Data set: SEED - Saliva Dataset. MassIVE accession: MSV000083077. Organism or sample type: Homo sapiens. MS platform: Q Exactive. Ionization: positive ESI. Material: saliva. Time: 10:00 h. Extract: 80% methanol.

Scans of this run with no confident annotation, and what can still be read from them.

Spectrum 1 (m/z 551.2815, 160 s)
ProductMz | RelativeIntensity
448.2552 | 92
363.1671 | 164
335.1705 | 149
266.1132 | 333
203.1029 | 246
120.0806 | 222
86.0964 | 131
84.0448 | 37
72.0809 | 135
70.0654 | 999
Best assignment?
Likely formula C25H38N6O8 ([M+H]+, ion C25H39N6O8+). Class: Polypeptides. A better scan would help confirm this.
Peak assignments: m/z 70.0654 C4H8N+; m/z 72.0809 C4H10N+; m/z 86.0964 C5H12N+; m/z 120.0806 C8H10N+; m/z 266.1132 C12H16N3O4+; m/z 363.1671 C17H23N4O5+; m/z 448.2552 C22H34N5O5+

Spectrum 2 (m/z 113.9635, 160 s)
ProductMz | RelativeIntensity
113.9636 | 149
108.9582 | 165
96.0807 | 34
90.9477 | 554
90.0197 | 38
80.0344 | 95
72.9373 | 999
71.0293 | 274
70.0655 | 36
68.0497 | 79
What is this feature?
Reads as iron adduct ion (FeC2H4NO+).

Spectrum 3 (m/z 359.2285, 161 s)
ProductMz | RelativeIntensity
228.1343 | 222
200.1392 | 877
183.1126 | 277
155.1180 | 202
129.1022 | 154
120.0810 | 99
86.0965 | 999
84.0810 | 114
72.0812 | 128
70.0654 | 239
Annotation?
[M+H]+ of C16H30N4O5; a weak lead is Asn-Leu-Ile, CCC(C)C(NC(=O)C(CC(C)C)NC(=O)C(N)CC(N)=O)C(=O)O or something close to it. Class: Polypeptides.
Peak assignments: m/z 70.0654 C4H8N+; m/z 72.0812 C4H10N+; m/z 84.0810 C5H10N+; m/z 86.0965 C5H12N+; m/z 120.0810 C8H10N+; m/z 129.1022 C6H13N2O+; m/z 155.1180 C8H15N2O+; m/z 183.1126 C9H15N2O2+; m/z 200.1392 C9H18N3O2+; m/z 228.1343 C10H18N3O3+

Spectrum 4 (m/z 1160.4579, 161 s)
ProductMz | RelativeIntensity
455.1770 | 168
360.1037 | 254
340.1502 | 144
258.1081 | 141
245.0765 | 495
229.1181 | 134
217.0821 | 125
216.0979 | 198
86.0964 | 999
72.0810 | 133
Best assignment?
Low-mass fragments fit 86.0964 C5H12N+, 72.0810 C4H10N+.

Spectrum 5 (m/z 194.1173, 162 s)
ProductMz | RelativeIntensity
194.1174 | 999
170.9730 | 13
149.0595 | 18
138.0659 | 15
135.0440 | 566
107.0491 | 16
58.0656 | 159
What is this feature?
[M]+ of C11H16NO2; best candidate, uncertain: (4-carboxyphenyl)methyl-trimethylazanium, C[N+](C)(C)Cc1ccc(C(=O)O)cc1.
Chance of each structure for C11H16NO2 [M]+: (4-carboxyphenyl)methyl-trimethylazanium, C[N+](C)(C)Cc1ccc(C(=O)O)cc1 57%; (3-carboxyphenyl)methyl-trimethylazanium, C[N+](C)(C)Cc1cccc(C(=O)O)c1 6%; not listed 37%
Peak assignments: m/z 58.0656 C3H8N+; m/z 135.0440 C8H7O2+; m/z 194.1174 precursor

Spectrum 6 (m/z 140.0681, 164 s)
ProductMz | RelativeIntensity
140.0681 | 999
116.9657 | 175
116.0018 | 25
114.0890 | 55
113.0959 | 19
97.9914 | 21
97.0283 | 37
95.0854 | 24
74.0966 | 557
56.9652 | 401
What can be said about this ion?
The ion is C5H11NNaO2+. Another ion of the same compound would help confirm this. Much of the strong signal is not assigned to this ion.

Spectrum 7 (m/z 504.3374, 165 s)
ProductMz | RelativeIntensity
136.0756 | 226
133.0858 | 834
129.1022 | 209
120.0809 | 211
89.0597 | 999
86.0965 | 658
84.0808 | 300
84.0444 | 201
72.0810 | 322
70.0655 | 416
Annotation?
Ion formula probably C22H50NO11+.
Peak assignments: m/z 89.0597 C4H9O2+; m/z 133.0858 C6H13O3+

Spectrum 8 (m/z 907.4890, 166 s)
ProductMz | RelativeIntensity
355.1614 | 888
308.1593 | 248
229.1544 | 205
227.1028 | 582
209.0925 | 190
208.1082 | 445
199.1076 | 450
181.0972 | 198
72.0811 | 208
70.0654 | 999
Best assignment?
Likely formula C41H66N10O13 ([M+H]+, ion C41H67N10O13+).
Peak assignments: m/z 70.0654 C4H8N+; m/z 72.0811 C4H10N+; m/z 181.0972 C9H13N2O2+; m/z 199.1076 C9H15N2O3+; m/z 208.1082 C10H14N3O2+; m/z 209.0925 C10H13N2O3+; m/z 229.1544 C11H21N2O3+

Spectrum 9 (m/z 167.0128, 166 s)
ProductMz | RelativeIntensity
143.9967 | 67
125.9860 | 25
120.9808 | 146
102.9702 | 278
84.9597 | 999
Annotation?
Likely inorganic or metal-containing ion.

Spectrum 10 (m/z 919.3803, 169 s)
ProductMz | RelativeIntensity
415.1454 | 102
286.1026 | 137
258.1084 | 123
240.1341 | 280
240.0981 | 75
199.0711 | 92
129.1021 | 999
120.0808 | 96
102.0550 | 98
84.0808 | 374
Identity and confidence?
Ion formula probably C37H60N8O17P+.
Peak assignments: m/z 84.0808 C5H10N+; m/z 102.0550 C4H8NO2+; m/z 120.0808 C8H10N+; m/z 129.1021 C6H13N2O+

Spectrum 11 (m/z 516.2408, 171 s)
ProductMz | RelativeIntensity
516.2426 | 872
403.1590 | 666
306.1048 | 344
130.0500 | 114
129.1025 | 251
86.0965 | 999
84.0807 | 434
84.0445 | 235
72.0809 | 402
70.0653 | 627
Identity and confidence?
Likely formula C23H35N5O7 ([M+Na]+, ion C23H35N5NaO7+). Class: Polypeptides. A better scan would help confirm this.
Peak assignments: m/z 70.0653 C4H8N+; m/z 72.0809 C4H10N+; m/z 84.0445 C4H6NO+; m/z 84.0807 C5H10N+; m/z 86.0965 C5H12N+; m/z 129.1025 C6H13N2O+; m/z 130.0500 C5H8NO3+; m/z 516.2426 precursor

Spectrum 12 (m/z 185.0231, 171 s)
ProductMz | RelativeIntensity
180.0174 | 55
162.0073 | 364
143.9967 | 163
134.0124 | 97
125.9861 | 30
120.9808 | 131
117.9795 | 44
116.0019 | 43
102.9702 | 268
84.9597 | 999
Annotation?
Reads as calcium adduct ion (CaC5H9N2O3+).

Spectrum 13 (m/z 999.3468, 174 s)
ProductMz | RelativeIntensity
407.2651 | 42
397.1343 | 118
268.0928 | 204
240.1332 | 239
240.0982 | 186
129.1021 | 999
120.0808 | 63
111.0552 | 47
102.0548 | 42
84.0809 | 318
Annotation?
Low-mass fragments fit 120.0808 C8H10N+, 84.0809 C5H10N+.

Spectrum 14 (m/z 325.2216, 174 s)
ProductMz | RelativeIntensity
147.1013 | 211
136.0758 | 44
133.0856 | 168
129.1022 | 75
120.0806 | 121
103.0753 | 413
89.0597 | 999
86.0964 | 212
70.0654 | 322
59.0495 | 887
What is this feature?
Low-mass fragments fit 120.0806 C8H10N+, 89.0597 C4H9O2+, 86.0964 C5H12N+, 70.0654 C4H8N+, 59.0495 C3H7O+.

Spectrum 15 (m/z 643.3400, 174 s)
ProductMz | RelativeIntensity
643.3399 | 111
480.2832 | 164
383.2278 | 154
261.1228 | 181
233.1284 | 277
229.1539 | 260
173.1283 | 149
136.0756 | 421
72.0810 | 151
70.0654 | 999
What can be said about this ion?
Low-mass fragments fit 72.0810 C4H10N+, 70.0654 C4H8N+.

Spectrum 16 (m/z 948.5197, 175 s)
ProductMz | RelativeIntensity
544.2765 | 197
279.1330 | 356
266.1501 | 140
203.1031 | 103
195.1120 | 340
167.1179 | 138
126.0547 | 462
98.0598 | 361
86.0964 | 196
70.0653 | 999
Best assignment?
Low-mass fragments fit 86.0964 C5H12N+, 70.0653 C4H8N+.

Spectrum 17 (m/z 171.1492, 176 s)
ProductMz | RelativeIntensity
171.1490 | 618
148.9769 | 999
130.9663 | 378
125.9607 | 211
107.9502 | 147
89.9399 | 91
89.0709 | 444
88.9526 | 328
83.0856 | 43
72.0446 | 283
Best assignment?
Ion formula probably C9H19N2O+. Much of the strong signal is not assigned to this ion.

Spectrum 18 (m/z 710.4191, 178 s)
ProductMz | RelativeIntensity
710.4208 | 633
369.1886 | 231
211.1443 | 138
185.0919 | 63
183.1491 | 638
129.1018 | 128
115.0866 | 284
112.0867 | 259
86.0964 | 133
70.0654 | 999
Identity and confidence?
Low-mass fragments fit 115.0866 C5H11N2O+, 112.0867 C5H10N3+, 86.0964 C5H12N+, 70.0654 C4H8N+.

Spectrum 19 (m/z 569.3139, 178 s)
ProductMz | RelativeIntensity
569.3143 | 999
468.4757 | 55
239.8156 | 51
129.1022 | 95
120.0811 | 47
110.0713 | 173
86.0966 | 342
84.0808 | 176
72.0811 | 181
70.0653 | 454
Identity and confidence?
Low-mass fragments fit 120.0811 C8H10N+, 86.0966 C5H12N+, 84.0808 C5H10N+, 72.0811 C4H10N+, 70.0653 C4H8N+.

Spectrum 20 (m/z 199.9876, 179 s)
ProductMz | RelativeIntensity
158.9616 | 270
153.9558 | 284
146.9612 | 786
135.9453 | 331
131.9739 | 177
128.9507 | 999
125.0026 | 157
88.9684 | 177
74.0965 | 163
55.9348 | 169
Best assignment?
Likely inorganic or metal-containing ion.

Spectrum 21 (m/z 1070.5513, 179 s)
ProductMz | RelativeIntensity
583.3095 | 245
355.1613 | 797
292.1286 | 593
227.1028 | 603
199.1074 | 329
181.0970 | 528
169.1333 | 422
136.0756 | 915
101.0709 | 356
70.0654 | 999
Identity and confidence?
Low-mass fragments fit 101.0709 C4H9N2O+, 70.0654 C4H8N+.

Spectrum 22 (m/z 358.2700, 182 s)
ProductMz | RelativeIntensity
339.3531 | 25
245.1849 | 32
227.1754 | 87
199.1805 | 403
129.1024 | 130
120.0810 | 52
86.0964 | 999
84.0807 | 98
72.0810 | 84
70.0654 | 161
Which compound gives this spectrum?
Likely formula C18H35N3O4 ([M+H]+, ion C18H36N3O4+).
Chance of each structure for C18H35N3O4 [M+H]+: Leu-leu-leu, CC(C)CC(N)C(=O)NC(CC(C)C)C(=O)NC(CC(C)C)C(=O)O 15%; Ile-Ile-Ile, CCC(C)C(N)C(=O)NC(C(=O)NC(C(=O)O)C(C)CC)C(C)CC 4%; not listed 81%
Peak assignments: m/z 70.0654 C4H8N+; m/z 72.0810 C4H10N+; m/z 84.0807 C5H10N+; m/z 86.0964 C5H12N+; m/z 120.0810 C8H10N+; m/z 129.1024 C6H13N2O+; m/z 199.1805 C11H23N2O+; m/z 227.1754 C12H23N2O2+

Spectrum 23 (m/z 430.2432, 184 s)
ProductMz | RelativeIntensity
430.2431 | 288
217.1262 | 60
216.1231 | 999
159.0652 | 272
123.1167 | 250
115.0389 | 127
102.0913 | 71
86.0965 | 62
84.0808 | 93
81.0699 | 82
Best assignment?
Likely COC(=O)CCC(=O)OCCN1C(C)(C)CC(OC(=O)CCC(=O)OC)CC1(C)C (C21H35NO8, [M+H]+). Class: Carboxylic acids and derivatives.
Chance of each structure for C21H35NO8 [M+H]+: COC(=O)CCC(=O)OCCN1C(C)(C)CC(OC(=O)CCC(=O)OC)CC1(C)C 78%; not listed 22%
Peak assignments: m/z 81.0699 C6H9+; m/z 84.0808 C5H10N+ tetrahydropyridinium (piperidine type); m/z 86.0965 C5H12N+; m/z 102.0913 C5H12NO+; m/z 115.0389 C5H7O3+ (piece *C(=O)CCC(=O)OC); m/z 123.1167 C9H15+; m/z 159.0652 C7H11O4+ (piece *CCOC(=O)CCC(=O)OC); m/z 216.1231 C10H18NO4+; m/z 430.2431 precursor

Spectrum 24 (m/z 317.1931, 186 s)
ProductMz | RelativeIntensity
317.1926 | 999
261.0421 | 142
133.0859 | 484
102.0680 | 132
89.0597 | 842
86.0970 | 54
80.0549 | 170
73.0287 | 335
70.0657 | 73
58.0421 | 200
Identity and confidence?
Likely formula C14H30O6 ([M+Na]+, ion C14H30NaO6+). Another ion of the same compound would help confirm this.
Peak assignments: m/z 73.0287 C3H5O2+; m/z 89.0597 C4H9O2+; m/z 133.0859 C6H13O3+; m/z 317.1926 precursor

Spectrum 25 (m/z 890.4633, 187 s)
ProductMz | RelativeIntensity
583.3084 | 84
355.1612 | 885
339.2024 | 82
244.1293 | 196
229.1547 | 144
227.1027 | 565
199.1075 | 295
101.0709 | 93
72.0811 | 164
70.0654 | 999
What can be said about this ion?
Low-mass fragments fit 101.0709 C4H9N2O+, 72.0811 C4H10N+, 70.0654 C4H8N+.

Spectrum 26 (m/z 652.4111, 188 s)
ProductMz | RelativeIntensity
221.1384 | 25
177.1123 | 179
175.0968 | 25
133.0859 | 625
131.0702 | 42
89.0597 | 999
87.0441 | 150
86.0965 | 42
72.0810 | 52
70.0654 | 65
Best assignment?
Ion formula probably C28H62NO15+. Class: Organooxygen compounds.
Peak assignments: m/z 87.0441 C4H7O2+; m/z 89.0597 C4H9O2+; m/z 131.0702 C6H11O3+; m/z 133.0859 C6H13O3+; m/z 177.1123 C8H17O4+

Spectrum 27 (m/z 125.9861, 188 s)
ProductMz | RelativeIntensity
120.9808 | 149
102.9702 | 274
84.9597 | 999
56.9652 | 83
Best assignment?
Reads as calcium adduct ion (CaC3H4NO2+).

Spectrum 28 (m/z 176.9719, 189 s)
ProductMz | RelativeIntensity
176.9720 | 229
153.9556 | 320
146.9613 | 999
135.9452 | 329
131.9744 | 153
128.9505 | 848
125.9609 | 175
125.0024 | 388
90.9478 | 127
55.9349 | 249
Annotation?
Likely inorganic or metal-containing ion.

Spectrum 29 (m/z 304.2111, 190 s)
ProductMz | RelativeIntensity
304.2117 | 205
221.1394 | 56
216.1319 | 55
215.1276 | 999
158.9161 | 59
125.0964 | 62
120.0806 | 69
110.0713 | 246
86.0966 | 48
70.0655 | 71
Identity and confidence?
Likely formula C15H30NO5 ([M]+, ion C15H30NO5+). A better scan would help confirm this.
Chance of each structure for C15H30NO5 [M]+: C[N+](C)(CCO)CCOC(=O)CCCCCCCC(=O)O (in silico) 13%; not listed 87%
Peak assignments: m/z 70.0655 C4H8N+; m/z 86.0966 C5H12N+; m/z 120.0806 C8H10N+; m/z 125.0964 C8H13O+; m/z 215.1276 C11H19O4+; m/z 221.1394 C10H21O5+; m/z 304.2117 precursor

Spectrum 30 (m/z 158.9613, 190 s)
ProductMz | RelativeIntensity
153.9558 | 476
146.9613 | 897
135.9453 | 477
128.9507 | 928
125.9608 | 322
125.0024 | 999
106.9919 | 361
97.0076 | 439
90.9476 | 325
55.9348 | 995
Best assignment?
Likely inorganic or metal-containing ion.

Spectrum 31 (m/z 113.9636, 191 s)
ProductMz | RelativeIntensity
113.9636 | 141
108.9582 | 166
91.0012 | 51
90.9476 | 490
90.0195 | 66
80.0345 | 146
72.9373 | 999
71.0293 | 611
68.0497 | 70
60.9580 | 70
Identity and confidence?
Reads as iron adduct ion (FeC2H4NO+).

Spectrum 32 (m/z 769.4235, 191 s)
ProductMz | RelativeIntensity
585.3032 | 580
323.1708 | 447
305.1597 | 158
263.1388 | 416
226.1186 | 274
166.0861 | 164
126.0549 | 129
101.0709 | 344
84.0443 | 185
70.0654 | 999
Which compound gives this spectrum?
Likely formula C38H56N8O9 ([M+H]+, ion C38H57N8O9+). Class: Carboxylic acids and derivatives.
Peak assignments: m/z 70.0654 C4H8N+; m/z 84.0443 C4H6NO+; m/z 101.0709 C4H9N2O+; m/z 126.0549 C6H8NO2+; m/z 166.0861 C9H12NO2+; m/z 226.1186 C10H16N3O3+; m/z 263.1388 C14H19N2O3+

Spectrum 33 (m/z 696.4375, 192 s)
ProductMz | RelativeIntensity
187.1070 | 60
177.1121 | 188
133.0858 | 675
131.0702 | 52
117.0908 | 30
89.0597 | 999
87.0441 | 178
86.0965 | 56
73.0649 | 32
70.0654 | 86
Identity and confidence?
Likely HO-PEG15-OH, OCCOCCOCCOCCOCCOCCOCCOCCOCCOCCOCCOCCOCCOCCOCCO (C30H62O16, [M+NH4]+). Class: Organooxygen compounds.
Chance of each structure for C30H62O16 [M+NH4]+: HO-PEG15-OH, OCCOCCOCCOCCOCCOCCOCCOCCOCCOCCOCCOCCOCCOCCOCCO 88%; not listed 12%
Peak assignments: m/z 87.0441 C4H7O2+; m/z 89.0597 C4H9O2+ (piece *CCOCCO); m/z 131.0702 C6H11O3+; m/z 133.0858 C6H13O3+ (piece *CCOCCOCCO); m/z 177.1121 C8H17O4+ (piece *CCOCCOCCOCCO)

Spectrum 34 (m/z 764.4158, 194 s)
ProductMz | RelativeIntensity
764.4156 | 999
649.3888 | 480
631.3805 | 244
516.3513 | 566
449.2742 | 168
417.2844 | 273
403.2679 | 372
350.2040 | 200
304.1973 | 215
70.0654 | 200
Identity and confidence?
Likely formula C34H59N7O11 ([M+Na]+, ion C34H59N7NaO11+).
Peak assignments: m/z 70.0654 C4H8N+; m/z 764.4156 precursor
